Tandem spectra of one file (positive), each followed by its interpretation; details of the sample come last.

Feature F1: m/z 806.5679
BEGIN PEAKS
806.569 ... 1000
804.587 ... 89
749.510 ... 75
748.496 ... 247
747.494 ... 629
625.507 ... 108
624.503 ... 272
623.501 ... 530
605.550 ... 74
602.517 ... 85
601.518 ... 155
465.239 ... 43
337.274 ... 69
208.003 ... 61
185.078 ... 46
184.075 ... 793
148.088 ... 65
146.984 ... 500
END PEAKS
Mass differences fit C3H9N to 747.494. C46H81NO8P+; most likely C46H80NO8P as [M+H]+. No structure assigned. Class: Glycerophospholipids. Retention time: 13.2 min.

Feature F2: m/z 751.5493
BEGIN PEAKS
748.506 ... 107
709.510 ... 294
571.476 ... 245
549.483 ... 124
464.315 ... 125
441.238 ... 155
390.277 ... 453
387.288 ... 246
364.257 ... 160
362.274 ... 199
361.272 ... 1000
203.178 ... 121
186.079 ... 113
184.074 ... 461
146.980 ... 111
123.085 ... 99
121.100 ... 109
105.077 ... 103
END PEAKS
No confident formula. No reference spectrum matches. Retention time: 13.2 min.

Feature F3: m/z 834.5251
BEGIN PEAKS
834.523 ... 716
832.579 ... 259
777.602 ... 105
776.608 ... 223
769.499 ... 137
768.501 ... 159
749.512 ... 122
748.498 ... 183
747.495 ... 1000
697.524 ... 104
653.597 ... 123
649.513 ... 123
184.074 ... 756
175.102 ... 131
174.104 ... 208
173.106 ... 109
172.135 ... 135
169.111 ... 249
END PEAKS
Ion formula probably C46H77NO10P+. Class: Glycerophospholipids. Retention time: 13.2 min.

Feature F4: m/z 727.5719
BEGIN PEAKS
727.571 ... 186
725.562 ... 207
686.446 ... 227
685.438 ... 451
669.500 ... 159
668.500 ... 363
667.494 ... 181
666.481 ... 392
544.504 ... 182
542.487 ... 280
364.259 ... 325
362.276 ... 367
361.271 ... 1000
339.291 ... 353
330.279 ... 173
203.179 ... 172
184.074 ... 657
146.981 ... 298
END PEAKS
Mass differences fit C3H9N to 668.500. Likely the lipid SM 34:0;O2 (C39H81N2O6P, [M+Na]+). This ion alone may not settle the call. Retention time: 13.2 min.

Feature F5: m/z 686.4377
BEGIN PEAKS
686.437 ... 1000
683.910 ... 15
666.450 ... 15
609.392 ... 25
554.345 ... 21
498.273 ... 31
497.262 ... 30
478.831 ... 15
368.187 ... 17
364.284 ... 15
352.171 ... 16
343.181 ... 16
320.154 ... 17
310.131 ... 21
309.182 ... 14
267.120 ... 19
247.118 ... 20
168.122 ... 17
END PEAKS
Ion formula probably C36H65NO9P+. A better scan would help confirm this. Retention time: 13.3 min.

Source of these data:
Organism: Homo sapiens
Mass spectrometer: maXis
Sample: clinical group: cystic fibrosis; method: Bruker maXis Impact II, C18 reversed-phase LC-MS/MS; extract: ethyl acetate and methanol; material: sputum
Data set: Longitudinal CF Sputum Samples
